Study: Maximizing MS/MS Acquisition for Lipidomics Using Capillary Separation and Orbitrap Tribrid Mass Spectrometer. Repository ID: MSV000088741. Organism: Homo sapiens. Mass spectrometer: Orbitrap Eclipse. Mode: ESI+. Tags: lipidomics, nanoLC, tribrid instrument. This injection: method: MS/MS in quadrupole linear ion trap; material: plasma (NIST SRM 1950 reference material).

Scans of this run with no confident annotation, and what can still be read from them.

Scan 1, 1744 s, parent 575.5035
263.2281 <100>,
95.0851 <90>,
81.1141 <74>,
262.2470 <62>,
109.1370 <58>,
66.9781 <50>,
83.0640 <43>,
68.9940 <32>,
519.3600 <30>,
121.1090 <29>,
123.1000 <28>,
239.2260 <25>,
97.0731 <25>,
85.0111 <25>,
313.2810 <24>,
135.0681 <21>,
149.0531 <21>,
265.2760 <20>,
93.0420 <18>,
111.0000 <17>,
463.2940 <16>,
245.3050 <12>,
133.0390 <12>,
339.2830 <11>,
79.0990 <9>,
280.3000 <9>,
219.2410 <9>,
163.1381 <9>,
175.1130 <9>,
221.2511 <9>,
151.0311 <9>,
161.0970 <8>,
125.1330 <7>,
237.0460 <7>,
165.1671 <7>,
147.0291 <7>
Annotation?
The ion is C37H67O4+. A better scan would help confirm this.

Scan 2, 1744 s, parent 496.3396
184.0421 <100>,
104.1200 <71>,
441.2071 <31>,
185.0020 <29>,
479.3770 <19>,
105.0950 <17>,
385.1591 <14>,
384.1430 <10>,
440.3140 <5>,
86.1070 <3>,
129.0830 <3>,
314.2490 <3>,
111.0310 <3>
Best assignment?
Best ion formula, uncertain: C24H51NO7P+. Much of the strong signal is not assigned to this ion.

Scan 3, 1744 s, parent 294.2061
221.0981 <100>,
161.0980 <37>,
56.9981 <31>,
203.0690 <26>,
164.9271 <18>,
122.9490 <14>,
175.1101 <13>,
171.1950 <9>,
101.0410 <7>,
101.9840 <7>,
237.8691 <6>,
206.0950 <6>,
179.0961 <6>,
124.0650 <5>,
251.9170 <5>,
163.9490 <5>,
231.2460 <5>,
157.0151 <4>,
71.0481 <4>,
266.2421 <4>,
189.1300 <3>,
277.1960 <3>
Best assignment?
Best ion formula, uncertain: C17H28NO3+. Much of the strong signal is not assigned to this ion.

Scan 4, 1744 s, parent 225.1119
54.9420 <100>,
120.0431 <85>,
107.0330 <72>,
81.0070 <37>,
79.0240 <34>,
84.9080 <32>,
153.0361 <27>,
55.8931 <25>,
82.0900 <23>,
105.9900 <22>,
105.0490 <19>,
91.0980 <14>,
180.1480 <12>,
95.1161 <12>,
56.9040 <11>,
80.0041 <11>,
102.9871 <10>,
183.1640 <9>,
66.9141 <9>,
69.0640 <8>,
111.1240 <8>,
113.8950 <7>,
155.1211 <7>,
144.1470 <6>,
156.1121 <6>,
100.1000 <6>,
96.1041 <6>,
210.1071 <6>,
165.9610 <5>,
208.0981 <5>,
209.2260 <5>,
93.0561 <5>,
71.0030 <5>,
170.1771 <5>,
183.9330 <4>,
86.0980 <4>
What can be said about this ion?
The ion is C12H17O4+. A better scan would help confirm this. Much of the strong signal is not assigned to this ion.

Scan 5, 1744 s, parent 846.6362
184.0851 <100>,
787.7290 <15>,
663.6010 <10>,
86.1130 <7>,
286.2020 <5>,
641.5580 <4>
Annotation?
Probably PC O-40:4, C48H90NO7P, as [M+Na]+. This ion alone may not settle the call.

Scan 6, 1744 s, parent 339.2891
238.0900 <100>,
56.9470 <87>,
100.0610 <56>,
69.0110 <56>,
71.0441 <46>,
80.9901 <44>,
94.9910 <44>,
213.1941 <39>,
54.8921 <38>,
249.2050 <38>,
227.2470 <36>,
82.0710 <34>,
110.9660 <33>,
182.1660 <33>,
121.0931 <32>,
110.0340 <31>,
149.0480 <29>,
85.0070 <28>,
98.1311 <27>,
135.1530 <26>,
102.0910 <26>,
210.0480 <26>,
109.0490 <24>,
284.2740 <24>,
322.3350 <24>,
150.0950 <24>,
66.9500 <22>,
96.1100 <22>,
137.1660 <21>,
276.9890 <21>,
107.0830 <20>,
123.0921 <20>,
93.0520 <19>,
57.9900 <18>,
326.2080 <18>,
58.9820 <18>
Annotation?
No annotation.

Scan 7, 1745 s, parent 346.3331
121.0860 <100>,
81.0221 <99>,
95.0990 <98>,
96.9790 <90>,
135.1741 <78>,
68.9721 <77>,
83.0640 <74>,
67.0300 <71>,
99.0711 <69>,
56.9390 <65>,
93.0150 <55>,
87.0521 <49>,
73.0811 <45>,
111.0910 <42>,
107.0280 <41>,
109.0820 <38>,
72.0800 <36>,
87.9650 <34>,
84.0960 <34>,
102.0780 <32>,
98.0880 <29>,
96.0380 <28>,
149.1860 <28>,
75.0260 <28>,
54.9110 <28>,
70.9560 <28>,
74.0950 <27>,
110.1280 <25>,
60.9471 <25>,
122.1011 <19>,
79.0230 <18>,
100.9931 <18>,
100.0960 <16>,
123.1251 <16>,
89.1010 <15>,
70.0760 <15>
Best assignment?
Unknown.

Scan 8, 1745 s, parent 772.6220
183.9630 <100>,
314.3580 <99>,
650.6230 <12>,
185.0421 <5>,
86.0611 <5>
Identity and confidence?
Tentatively the lipid PC 36:0 (C44H88NO8P, [M+H-H2O]+).

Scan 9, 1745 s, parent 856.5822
184.0051 <100>,
673.5720 <60> [C41H78NaO5+],
797.4680 <14>,
146.9500 <10>,
185.0000 <9>,
86.0780 <9>,
651.5560 <7>,
797.8060 <4>,
124.9080 <4>
Best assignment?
Tentatively the lipid PC 40:6 (C48H84NO8P, [M+Na]+). This ion alone may not settle the call.

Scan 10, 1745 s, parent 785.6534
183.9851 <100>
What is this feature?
Best ion formula, uncertain: C45H90N2O6P+. Much of the strong signal is not assigned to this ion.

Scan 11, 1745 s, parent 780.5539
598.6041 <100> [C42H78O+•],
184.0511 <84>,
722.5601 <59> [C43H79O6P+•],
146.9081 <29>,
576.5211 <21>,
86.0321 <16>,
185.0161 <11>,
597.4890 <8>,
575.5320 <3>,
721.5740 <3>
What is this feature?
Tentatively the lipid PC 36:5 (C44H78NO8P, [M+H]+). A better scan would help confirm this.

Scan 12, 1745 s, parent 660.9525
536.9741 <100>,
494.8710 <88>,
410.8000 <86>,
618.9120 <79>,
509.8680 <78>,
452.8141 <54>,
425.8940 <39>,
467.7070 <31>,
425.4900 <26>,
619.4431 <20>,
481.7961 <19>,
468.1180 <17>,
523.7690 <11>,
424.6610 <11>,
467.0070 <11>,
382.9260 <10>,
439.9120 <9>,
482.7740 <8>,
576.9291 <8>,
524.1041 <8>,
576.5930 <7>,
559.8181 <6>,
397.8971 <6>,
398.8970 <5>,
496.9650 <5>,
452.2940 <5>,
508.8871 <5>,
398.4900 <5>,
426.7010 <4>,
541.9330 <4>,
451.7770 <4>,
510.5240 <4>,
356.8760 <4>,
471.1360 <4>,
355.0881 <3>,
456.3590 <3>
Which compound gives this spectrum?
Likely inorganic or metal-containing ion.

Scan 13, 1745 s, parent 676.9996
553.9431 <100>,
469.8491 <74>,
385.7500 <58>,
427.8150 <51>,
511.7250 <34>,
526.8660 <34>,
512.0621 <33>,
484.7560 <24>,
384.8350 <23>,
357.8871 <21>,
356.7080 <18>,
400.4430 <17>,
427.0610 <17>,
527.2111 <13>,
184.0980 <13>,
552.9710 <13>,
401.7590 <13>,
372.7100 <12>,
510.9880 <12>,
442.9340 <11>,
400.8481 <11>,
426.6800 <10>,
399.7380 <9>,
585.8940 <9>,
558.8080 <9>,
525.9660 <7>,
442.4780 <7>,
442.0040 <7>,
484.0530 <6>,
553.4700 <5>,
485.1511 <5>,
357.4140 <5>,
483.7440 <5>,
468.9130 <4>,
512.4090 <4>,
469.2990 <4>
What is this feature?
Likely inorganic or metal-containing ion.

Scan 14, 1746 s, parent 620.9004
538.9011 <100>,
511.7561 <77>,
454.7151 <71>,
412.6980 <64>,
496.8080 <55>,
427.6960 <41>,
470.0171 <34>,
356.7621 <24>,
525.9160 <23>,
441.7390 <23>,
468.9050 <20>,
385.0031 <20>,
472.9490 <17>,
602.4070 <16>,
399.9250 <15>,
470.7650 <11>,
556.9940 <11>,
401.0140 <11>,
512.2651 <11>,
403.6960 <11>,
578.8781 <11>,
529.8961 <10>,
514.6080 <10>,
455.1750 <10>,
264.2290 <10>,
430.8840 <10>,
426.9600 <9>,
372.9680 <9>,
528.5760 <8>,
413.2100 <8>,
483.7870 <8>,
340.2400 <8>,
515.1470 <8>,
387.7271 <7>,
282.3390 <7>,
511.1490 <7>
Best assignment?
Likely inorganic or metal-containing ion.

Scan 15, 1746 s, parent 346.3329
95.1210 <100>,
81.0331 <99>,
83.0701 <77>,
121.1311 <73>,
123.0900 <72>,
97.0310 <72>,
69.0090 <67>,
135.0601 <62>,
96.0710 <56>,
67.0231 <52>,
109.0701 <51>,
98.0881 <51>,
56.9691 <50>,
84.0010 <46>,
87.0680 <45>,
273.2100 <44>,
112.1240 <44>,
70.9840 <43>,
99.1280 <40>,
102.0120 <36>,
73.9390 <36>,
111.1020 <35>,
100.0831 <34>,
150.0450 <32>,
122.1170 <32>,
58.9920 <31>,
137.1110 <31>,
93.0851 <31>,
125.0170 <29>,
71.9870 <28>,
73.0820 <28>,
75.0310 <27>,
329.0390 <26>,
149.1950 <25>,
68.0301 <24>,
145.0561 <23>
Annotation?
Unassigned.

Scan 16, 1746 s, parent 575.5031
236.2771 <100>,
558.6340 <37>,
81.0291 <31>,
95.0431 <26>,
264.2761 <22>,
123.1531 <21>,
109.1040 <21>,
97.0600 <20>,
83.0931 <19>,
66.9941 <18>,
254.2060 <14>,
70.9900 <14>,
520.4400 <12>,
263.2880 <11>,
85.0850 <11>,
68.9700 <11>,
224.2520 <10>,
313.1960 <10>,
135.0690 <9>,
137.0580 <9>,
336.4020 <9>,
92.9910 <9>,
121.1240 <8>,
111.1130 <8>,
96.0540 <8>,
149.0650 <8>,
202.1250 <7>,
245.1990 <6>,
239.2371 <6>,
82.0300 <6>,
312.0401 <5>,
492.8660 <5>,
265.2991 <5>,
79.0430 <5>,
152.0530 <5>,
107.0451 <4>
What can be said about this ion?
The ion is C37H67O4+. A better scan would help confirm this. Much of the strong signal is not assigned to this ion.
